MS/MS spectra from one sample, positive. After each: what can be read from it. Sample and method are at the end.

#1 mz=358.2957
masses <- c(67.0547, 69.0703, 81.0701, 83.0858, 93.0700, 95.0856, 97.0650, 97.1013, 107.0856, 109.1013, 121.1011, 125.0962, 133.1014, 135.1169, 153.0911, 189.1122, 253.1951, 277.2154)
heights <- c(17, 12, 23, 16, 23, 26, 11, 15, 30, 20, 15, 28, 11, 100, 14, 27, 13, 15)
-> Likely formula C20H36O4 ([M+NH4]+, ion C20H40NO4+). A better scan would help confirm this. RT = 293 s.
Peaks: 67.0547 = C5H7+ | 69.0703 = C5H9+ | 81.0701 = C6H9+ | 83.0858 = C6H11+ | 93.0700 = C7H9+ | 95.0856 = C7H11+ | 97.0650 = C6H9O+ | 97.1013 = C7H13+ | 107.0856 = C8H11+ | 109.1013 = C8H13+ | 121.1011 = C9H13+ | 125.0962 = C8H13O+ | 133.1014 = C10H13+ | 135.1169 = C10H15+ | 153.0911 = C9H13O2+ | 189.1122 = C9H17O4+ | 277.2154 = C18H29O2+

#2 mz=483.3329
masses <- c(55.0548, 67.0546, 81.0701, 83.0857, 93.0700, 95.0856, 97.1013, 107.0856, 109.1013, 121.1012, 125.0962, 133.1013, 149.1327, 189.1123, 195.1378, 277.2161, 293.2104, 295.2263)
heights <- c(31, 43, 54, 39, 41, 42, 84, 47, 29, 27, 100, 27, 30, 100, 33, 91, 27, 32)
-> Fragments with one fitting formula: 149.1327 C11H17+, 133.1013 C10H13+, 121.1012 C9H13+, 109.1013 C8H13+, 107.0856 C8H11+, 97.1013 C7H13+, 95.0856 C7H11+, 93.0700 C7H9+, 83.0857 C6H11+, 81.0701 C6H9+, 67.0546 C5H7+, 55.0548 C4H7+. Formula candidates: C27H47O7+ (score 0.36, explains 100%). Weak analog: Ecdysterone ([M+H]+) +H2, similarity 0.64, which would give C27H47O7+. RT = 293 s

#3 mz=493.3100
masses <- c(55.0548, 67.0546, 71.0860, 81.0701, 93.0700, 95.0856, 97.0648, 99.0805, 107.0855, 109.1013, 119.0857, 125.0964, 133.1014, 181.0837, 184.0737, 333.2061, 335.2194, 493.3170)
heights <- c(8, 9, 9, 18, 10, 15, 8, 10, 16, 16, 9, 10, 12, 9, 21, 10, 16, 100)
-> Fragments with one fitting formula: 133.1014 C10H13+, 119.0857 C9H11+, 109.1013 C8H13+, 107.0855 C8H11+, 95.0856 C7H11+, 93.0700 C7H9+, 81.0701 C6H9+, 71.0860 C5H11+, 67.0546 C5H7+, 55.0548 C4H7+. RT = 294 s

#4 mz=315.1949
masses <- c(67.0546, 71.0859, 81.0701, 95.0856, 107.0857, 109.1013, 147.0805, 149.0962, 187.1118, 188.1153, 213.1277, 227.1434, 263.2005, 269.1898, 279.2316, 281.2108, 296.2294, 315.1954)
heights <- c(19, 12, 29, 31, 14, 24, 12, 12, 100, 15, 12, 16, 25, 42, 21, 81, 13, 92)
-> [M+H]+ of C20H26O3; best candidate, uncertain: CC(C)c1ccc2c(c1)C(=O)CC1C(C)(C(=O)O)CCCC21C. Likely class: Prenol lipids. RT = 295 s.
Peaks: 67.0546 = C5H7+ | 71.0859 = C5H11+ | 81.0701 = C6H9+ | 95.0856 = C7H11+ | 107.0857 = C8H11+ | 109.1013 = C8H13+ | 147.0805 = C10H11O+ | 149.0962 = C10H13O+ | 187.1118 = C13H15O+ | 213.1277 = C15H17O+ | 227.1434 = C16H19O+ | 269.1898 = C19H25O+ | 315.1954 = C20H27O3+ precursor
Structure candidates for C20H26O3 [M+H]+, most likely first: CC(C)c1ccc2c(c1)C(=O)CC1C(C)(C(=O)O)CCCC21C (52%) | CC(C)c1ccc2c(c1)C(=O)CC1C(C)(OC=O)CCCC21C (11%) | CC(C)c1ccc2c(c1)C(=O)CC1(C)C(C(=O)O)CCCC21C (4%) | not listed (33%)

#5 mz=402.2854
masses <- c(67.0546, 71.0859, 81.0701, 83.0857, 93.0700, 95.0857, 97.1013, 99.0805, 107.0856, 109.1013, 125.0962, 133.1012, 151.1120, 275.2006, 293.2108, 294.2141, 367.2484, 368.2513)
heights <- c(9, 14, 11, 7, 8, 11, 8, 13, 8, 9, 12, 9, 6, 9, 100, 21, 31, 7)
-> Tentatively the lipid MG 18:3;O2 (C21H36O6, [M+NH4]+). RT = 295 s.
Peaks: 67.0546 = C5H7+ | 71.0859 = C5H11+ | 81.0701 = C6H9+ | 83.0857 = C6H11+ | 93.0700 = C7H9+ | 95.0857 = C7H11+ | 97.1013 = C7H13+ | 99.0805 = C6H11O+ | 107.0856 = C8H11+ | 109.1013 = C8H13+ | 125.0962 = C8H13O+ | 133.1012 = C10H13+ | 151.1120 = C10H15O+ | 275.2006 = C18H27O2+ | 293.2108 = C18H29O3+ | 367.2484 = C21H35O5+

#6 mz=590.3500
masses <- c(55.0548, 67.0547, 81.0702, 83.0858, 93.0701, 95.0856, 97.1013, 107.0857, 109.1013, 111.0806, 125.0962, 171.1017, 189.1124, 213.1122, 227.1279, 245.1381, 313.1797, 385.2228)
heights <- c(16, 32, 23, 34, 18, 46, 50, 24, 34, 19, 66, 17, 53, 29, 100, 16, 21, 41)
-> Fragments with one fitting formula: 109.1013 C8H13+, 107.0857 C8H11+, 97.1013 C7H13+, 95.0856 C7H11+, 93.0701 C7H9+, 83.0858 C6H11+, 81.0702 C6H9+, 67.0547 C5H7+, 55.0548 C4H7+. Formula candidates: C29H52NO11+ (score 0.11, explains 100%). RT = 295 s

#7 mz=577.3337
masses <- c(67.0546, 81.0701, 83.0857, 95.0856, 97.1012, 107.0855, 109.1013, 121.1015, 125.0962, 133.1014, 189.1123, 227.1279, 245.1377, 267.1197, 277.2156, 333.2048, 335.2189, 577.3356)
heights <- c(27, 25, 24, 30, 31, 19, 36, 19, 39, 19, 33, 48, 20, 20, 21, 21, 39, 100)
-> Fragments with one fitting formula: 133.1014 C10H13+, 121.1015 C9H13+, 109.1013 C8H13+, 107.0855 C8H11+, 97.1012 C7H13+, 95.0856 C7H11+, 83.0857 C6H11+, 81.0701 C6H9+, 67.0546 C5H7+. Formula candidates: C30H50NaO9+ (score 0.14, explains 100%). RT = 296 s

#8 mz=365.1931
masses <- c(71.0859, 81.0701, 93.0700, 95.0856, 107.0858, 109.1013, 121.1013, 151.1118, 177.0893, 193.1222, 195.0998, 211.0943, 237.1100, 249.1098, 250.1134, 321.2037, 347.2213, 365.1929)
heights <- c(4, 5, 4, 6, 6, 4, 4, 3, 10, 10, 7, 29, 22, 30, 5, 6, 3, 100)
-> Likely formula C18H30O6 ([M+Na]+, ion C18H30NaO6+). This ion alone may not settle the call. RT = 296 s.
Peaks: 71.0859 = C5H11+ | 81.0701 = C6H9+ | 93.0700 = C7H9+ | 95.0856 = C7H11+ | 107.0858 = C8H11+ | 109.1013 = C8H13+ | 121.1013 = C9H13+ | 151.1118 = C10H15O+ | 177.0893 = C9H14NaO2+ | 193.1222 = C12H17O2+ | 195.0998 = C9H16NaO3+ | 211.0943 = C9H16NaO4+ | 237.1100 = C11H18NaO4+ | 249.1098 = C12H18NaO4+ | 321.2037 = C17H30NaO4+ | 365.1929 = C18H30NaO6+ precursor

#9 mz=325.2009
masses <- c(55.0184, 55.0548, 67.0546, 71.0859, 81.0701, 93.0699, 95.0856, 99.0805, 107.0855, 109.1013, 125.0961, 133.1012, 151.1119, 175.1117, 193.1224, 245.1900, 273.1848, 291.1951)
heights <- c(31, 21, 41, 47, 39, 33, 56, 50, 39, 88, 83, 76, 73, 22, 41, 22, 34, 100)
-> Tentative composition C18H29O5+. This ion alone may not settle the call. RT = 297 s.
Peaks: 55.0184 = C3H3O+ | 55.0548 = C4H7+ | 67.0546 = C5H7+ | 71.0859 = C5H11+ | 81.0701 = C6H9+ | 93.0699 = C7H9+ | 95.0856 = C7H11+ | 99.0805 = C6H11O+ | 107.0855 = C8H11+ | 109.1013 = C8H13+ | 125.0961 = C8H13O+ | 133.1012 = C10H13+ | 151.1119 = C10H15O+ | 175.1117 = C12H15O+ | 193.1224 = C12H17O2+ | 245.1900 = C17H25O+

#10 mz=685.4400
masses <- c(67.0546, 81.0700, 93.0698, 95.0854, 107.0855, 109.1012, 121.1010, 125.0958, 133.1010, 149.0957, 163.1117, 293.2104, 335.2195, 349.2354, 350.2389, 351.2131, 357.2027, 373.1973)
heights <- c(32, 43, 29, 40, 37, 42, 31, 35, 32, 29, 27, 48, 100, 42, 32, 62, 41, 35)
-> Fragments with one fitting formula: 133.1010 C10H13+, 121.1010 C9H13+, 109.1012 C8H13+, 107.0855 C8H11+, 95.0854 C7H11+, 93.0698 C7H9+, 81.0700 C6H9+, 67.0546 C5H7+. RT = 298 s

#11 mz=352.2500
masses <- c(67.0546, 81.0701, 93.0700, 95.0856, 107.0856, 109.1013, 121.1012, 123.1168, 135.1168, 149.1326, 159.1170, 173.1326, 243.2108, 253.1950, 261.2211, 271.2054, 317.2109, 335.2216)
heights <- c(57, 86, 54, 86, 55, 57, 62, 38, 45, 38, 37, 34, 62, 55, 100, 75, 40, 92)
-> Formula candidates: C20H34NO4+ (score 0.55, explains 100%). Top candidate: [M+NH4]+ of C20H30O4. If C20H34NO4+: peaks explained: 335.2216 C20H31O4+, 317.2109 C20H29O3+, 271.2054 C19H27O+, 261.2211 C18H29O+, 253.1950 C19H25+, 243.2108 C18H27+, 173.1326 C13H17+, 159.1170 C12H15+, 149.1326 C11H17+, 135.1168 C10H15+, 123.1168 C9H15+, 121.1012 C9H13+, 109.1013 C8H13+, 107.0856 C8H11+, 95.0856 C7H11+, 93.0700 C7H9+, 81.0701 C6H9+, 67.0546 C5H7+. RT = 298 s

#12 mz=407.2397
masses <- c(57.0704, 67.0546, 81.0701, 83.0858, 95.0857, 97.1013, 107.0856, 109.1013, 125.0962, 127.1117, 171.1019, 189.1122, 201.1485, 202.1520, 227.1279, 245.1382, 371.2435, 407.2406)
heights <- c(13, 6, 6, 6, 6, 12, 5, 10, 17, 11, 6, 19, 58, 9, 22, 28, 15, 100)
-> Fragments with one fitting formula: 109.1013 C8H13+, 107.0856 C8H11+, 97.1013 C7H13+, 95.0857 C7H11+, 83.0858 C6H11+, 81.0701 C6H9+, 67.0546 C5H7+, 57.0704 C4H9+. Formula candidates: C21H36NaO6+ (score 0.14, explains 96%). RT = 298 s

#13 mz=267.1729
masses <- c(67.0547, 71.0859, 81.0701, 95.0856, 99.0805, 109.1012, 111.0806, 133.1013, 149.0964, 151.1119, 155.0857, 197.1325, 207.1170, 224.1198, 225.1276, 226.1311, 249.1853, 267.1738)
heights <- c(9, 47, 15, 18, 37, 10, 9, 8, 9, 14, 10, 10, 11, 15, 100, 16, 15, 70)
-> Tentative composition C19H23O+. RT = 299 s.
Peaks: 67.0547 = C5H7+ | 71.0859 = C5H11+ | 81.0701 = C6H9+ | 95.0856 = C7H11+ | 99.0805 = C6H11O+ | 109.1012 = C8H13+ | 111.0806 = C7H11O+ | 133.1013 = C10H13+ | 149.0964 = C10H13O+ | 151.1119 = C10H15O+ | 155.0857 = C12H11+ | 197.1325 = C15H17+ | 207.1170 = C16H15+ | 224.1198 = C16H16O+• | 225.1276 = C16H17O+ | 267.1738 = C19H23O+ precursor

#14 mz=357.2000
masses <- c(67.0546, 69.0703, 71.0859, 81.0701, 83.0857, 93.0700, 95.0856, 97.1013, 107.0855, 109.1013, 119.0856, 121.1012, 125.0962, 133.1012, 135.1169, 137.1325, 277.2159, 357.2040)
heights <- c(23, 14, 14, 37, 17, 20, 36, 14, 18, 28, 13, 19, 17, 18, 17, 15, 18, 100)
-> Fragments with one fitting formula: 137.1325 C10H17+, 135.1169 C10H15+, 133.1012 C10H13+, 121.1012 C9H13+, 119.0856 C9H11+, 109.1013 C8H13+, 107.0855 C8H11+, 97.1013 C7H13+, 95.0856 C7H11+, 93.0700 C7H9+, 83.0857 C6H11+, 81.0701 C6H9+, 71.0859 C5H11+, 69.0703 C5H9+, 67.0546 C5H7+. Formula candidates: C21H29N2OS+ (score 0.12, explains 91%). RT = 299 s

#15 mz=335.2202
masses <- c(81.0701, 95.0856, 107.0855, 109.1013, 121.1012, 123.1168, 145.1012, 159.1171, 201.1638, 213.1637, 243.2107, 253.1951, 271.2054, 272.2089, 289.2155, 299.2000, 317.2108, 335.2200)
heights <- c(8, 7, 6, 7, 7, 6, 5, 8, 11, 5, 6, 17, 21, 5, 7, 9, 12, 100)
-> Tentative composition C18H32NaO4+. This ion alone may not settle the call. RT = 299 s.
Peaks: 81.0701 = C6H9+ | 95.0856 = C7H11+ | 107.0855 = C8H11+ | 109.1013 = C8H13+ | 121.1012 = C9H13+ | 123.1168 = C9H15+ | 145.1012 = C11H13+ | 159.1171 = C12H15+ | 201.1638 = C15H21+ | 213.1637 = C16H21+ | 243.2107 = C18H27+ | 289.2155 = C17H30NaO2+ | 317.2108 = C18H30NaO3+ | 335.2200 = C18H32NaO4+ precursor

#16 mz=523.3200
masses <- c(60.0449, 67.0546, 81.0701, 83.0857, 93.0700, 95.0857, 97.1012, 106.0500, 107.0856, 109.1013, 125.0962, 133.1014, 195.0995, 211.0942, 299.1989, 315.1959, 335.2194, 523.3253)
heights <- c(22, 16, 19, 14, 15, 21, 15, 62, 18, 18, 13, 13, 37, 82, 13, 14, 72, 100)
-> Likely formula C27H48O8 ([M+Na]+, ion C27H48NaO8+). RT = 300 s.
Peaks: 67.0546 = C5H7+ | 81.0701 = C6H9+ | 83.0857 = C6H11+ | 93.0700 = C7H9+ | 95.0857 = C7H11+ | 97.1012 = C7H13+ | 107.0856 = C8H11+ | 109.1013 = C8H13+ | 125.0962 = C8H13O+ | 133.1014 = C10H13+ | 195.0995 = C9H16NaO3+ | 211.0942 = C9H16NaO4+ | 299.1989 = C18H28NaO2+ | 335.2194 = C18H32NaO4+ | 523.3253 = C27H48NaO8+ precursor

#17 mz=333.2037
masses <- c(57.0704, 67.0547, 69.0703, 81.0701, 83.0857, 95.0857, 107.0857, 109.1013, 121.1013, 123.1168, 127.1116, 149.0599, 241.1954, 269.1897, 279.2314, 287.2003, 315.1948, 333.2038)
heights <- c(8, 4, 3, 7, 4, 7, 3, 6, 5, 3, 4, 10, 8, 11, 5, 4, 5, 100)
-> Tentative composition C20H29O4+. A better scan would help confirm this. RT = 300 s.
Peaks: 57.0704 = C4H9+ | 67.0547 = C5H7+ | 69.0703 = C5H9+ | 81.0701 = C6H9+ | 83.0857 = C6H11+ | 95.0857 = C7H11+ | 107.0857 = C8H11+ | 109.1013 = C8H13+ | 121.1013 = C9H13+ | 123.1168 = C9H15+ | 127.1116 = C8H15O+ | 149.0599 = C9H9O2+ | 241.1954 = C18H25+ | 269.1897 = C19H25O+ | 287.2003 = C19H27O2+ | 315.1948 = C20H27O3+ | 333.2038 = C20H29O4+ precursor

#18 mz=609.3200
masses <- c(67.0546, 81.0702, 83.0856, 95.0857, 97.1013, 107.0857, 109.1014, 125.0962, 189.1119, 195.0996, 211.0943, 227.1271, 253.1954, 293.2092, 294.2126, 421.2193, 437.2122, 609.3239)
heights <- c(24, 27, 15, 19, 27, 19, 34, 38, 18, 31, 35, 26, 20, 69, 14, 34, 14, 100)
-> Tentative composition C30H50NaO11+. RT = 301 s.
Peaks: 67.0546 = C5H7+ | 81.0702 = C6H9+ | 83.0856 = C6H11+ | 95.0857 = C7H11+ | 97.1013 = C7H13+ | 107.0857 = C8H11+ | 109.1014 = C8H13+ | 125.0962 = C8H13O+ | 189.1119 = C9H17O4+ | 195.0996 = C9H16NaO3+ | 211.0943 = C9H16NaO4+ | 227.1271 = C12H19O4+ | 253.1954 = C19H25+ | 293.2092 = C16H30NaO3+ | 421.2193 = C21H34NaO7+ | 437.2122 = C21H34NaO8+ | 609.3239 = C30H50NaO11+ precursor

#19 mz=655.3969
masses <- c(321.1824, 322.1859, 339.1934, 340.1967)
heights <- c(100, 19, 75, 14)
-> Tentative composition C40H56NaO6+. RT = 302 s.
Peaks: 321.1824 = C20H26NaO2+ | 339.1934 = C20H28NaO3+

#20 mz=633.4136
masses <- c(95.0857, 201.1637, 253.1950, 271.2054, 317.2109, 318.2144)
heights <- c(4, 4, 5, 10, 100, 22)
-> Tentative composition C40H57O6+. RT = 303 s.
Peaks: 95.0857 = C7H11+ | 201.1637 = C15H21+ | 253.1950 = C19H25+ | 271.2054 = C19H27O+ | 317.2109 = C20H29O3+

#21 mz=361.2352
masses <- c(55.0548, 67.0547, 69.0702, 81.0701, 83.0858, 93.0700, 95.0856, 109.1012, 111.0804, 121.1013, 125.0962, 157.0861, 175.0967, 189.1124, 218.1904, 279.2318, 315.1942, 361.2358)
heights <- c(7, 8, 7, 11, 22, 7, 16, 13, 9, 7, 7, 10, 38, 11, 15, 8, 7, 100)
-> Likely formula C20H34O4 ([M+Na]+, ion C20H34NaO4+). RT = 304 s.
Peaks: 55.0548 = C4H7+ | 67.0547 = C5H7+ | 69.0702 = C5H9+ | 81.0701 = C6H9+ | 83.0858 = C6H11+ | 93.0700 = C7H9+ | 95.0856 = C7H11+ | 109.1012 = C8H13+ | 111.0804 = C7H11O+ | 121.1013 = C9H13+ | 125.0962 = C8H13O+ | 157.0861 = C8H13O3+ | 175.0967 = C8H15O4+ | 189.1124 = C9H17O4+ | 279.2318 = C18H31O2+ | 315.1942 = C18H28NaO3+ | 361.2358 = C20H34NaO4+ precursor

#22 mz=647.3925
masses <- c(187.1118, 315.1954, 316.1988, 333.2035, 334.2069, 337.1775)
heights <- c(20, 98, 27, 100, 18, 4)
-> Tentative composition C40H55O7+. This ion alone may not settle the call. RT = 306 s

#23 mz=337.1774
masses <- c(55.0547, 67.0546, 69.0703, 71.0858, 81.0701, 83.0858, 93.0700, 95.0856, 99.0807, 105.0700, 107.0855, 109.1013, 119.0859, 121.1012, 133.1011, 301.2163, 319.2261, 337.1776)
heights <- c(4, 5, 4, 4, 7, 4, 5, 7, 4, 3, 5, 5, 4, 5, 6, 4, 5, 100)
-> The ion is C20H26NaO3+. A better scan would help confirm this. RT = 307 s.
Peaks: 55.0547 = C4H7+ | 67.0546 = C5H7+ | 69.0703 = C5H9+ | 71.0858 = C5H11+ | 81.0701 = C6H9+ | 83.0858 = C6H11+ | 93.0700 = C7H9+ | 95.0856 = C7H11+ | 99.0807 = C6H11O+ | 105.0700 = C8H9+ | 107.0855 = C8H11+ | 109.1013 = C8H13+ | 119.0859 = C9H11+ | 121.1012 = C9H13+ | 133.1011 = C10H13+ | 337.1776 = C20H26NaO3+ precursor

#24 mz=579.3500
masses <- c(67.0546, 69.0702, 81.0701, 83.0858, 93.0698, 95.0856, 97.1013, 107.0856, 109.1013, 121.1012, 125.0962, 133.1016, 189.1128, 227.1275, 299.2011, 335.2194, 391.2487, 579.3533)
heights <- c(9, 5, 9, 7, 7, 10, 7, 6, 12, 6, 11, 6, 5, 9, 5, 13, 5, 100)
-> Fragments with one fitting formula: 133.1016 C10H13+, 121.1012 C9H13+, 109.1013 C8H13+, 107.0856 C8H11+, 97.1013 C7H13+, 95.0856 C7H11+, 93.0698 C7H9+, 83.0858 C6H11+, 81.0701 C6H9+, 69.0702 C5H9+, 67.0546 C5H7+. Formula candidates: C30H52NaO9+ (score 0.14, explains 100%). RT = 308 s

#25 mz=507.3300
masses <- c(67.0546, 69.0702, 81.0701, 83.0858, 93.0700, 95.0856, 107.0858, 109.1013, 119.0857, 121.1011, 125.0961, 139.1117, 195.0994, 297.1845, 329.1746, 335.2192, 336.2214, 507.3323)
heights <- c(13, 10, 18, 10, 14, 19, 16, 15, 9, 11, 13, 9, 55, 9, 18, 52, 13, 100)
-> Fragments with one fitting formula: 121.1011 C9H13+, 119.0857 C9H11+, 109.1013 C8H13+, 107.0858 C8H11+, 95.0856 C7H11+, 93.0700 C7H9+, 83.0858 C6H11+, 81.0701 C6H9+, 69.0702 C5H9+, 67.0546 C5H7+. RT = 309 s

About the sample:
Mass spectrometer: Q Exactive
This injection: material: bedding; run type: medium control
Dataset: ONR RatStudy
Repository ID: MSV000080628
